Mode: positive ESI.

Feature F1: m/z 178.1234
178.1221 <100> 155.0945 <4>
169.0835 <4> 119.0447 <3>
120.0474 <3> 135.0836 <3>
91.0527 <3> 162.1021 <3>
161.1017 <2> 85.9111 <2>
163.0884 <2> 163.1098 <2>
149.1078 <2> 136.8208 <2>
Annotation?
Ion formula C11H16NO+; adduct and structure open. A better scan would help confirm this. Observed at 14.7 min.

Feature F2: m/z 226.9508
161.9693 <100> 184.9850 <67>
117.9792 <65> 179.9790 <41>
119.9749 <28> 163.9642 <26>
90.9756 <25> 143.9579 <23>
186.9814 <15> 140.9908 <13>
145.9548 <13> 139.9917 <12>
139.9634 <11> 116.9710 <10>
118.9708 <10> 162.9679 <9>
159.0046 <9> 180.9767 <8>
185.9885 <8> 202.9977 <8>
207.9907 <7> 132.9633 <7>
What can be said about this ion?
Reads as inorganic or metal-containing ion. (p = 0.80). Observed at 14.7 min.

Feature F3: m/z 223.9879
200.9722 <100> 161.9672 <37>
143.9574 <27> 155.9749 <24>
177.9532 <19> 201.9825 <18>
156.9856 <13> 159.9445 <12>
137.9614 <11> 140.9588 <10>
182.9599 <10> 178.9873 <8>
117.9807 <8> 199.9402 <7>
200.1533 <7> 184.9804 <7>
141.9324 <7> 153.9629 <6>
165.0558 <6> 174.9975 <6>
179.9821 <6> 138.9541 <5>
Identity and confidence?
Reads as inorganic or metal-containing ion. A better scan would help confirm this. (p = 0.78). Observed at 14.7 min.

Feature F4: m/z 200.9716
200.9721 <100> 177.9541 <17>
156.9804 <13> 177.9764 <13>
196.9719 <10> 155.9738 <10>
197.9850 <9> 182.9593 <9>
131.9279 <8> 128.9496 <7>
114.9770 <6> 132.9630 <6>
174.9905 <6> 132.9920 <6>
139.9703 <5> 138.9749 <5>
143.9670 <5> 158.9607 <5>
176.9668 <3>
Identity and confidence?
Ion formula probably C9H3ClNaO2+. Observed at 14.7 min.

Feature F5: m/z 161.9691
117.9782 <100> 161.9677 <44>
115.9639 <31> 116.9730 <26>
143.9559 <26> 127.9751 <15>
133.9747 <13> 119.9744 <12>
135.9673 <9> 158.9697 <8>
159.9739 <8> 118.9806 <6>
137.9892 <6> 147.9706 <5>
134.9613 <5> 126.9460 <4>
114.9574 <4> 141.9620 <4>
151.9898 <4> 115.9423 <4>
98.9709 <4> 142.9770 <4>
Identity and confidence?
Reads as inorganic or metal-containing ion. (p = 0.80). Observed at 14.8 min.

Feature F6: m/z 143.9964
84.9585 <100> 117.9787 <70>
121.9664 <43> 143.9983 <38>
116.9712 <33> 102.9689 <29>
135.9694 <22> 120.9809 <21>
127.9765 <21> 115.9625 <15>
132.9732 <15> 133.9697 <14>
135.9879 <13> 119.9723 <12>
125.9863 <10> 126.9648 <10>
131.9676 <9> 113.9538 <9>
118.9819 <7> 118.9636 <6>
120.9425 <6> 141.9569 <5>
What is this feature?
Reads as inorganic or metal-containing ion. (p = 0.80). Observed at 14.8 min.

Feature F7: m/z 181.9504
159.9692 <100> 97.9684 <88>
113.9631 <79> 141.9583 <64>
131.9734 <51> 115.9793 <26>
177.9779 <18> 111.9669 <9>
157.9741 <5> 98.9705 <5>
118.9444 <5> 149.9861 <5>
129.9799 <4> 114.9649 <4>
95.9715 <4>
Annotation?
Reads as inorganic or metal-containing ion. (p = 0.80). Observed at 15.0 min.

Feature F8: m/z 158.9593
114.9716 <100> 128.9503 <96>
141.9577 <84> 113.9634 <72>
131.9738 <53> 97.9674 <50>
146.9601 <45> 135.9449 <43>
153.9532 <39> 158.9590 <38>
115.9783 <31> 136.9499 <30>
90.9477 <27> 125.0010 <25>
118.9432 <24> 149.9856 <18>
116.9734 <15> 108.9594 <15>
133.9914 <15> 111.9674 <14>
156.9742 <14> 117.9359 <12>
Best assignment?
Reads as inorganic or metal-containing ion. (p = 0.80). Observed at 15.0 min.

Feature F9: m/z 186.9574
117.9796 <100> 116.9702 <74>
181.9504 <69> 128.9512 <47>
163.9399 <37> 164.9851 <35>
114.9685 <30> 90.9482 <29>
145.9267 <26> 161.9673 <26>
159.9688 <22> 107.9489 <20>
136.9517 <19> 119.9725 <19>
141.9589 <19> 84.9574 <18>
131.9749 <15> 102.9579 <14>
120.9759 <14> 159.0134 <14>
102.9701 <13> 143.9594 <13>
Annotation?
Reads as inorganic or metal-containing ion. (p = 0.80). Observed at 15.0 min.

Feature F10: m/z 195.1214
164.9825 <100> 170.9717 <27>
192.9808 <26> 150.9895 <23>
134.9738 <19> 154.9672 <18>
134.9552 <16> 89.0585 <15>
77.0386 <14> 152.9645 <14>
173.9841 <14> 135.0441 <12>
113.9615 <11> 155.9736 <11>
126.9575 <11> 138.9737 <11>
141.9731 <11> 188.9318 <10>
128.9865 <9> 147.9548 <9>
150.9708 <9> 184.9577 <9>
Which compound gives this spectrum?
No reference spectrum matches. No formula scored well. Observed at 15.0 min.

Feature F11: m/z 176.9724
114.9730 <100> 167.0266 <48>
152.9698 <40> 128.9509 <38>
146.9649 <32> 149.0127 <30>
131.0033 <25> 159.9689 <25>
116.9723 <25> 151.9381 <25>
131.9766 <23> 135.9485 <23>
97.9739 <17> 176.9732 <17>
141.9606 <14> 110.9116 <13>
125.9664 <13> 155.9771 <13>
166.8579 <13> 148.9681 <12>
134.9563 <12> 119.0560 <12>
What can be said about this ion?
Ion formula probably CH7O6P2+. A better scan would help confirm this. Some main peaks are unassigned, so the spectrum may be mixed. Observed at 15.0 min.

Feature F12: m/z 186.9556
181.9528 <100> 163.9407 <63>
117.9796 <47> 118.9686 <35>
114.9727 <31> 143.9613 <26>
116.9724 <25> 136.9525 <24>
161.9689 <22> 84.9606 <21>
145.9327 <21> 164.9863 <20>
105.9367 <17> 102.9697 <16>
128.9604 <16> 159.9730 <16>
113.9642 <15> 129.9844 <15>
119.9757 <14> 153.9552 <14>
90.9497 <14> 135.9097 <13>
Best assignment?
Reads as inorganic or metal-containing ion. (p = 0.80). Observed at 15.0 min.

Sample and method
Organism or sample type: Mus musculus
MS platform: maXis
Preparation in this study: Tissue and fecal extracts in solvent, with extraction solvent blanks, pooled QC and dilution series; LC-MS on a maXis QTOF.
Data set: CalTech murine model autism study
Keywords: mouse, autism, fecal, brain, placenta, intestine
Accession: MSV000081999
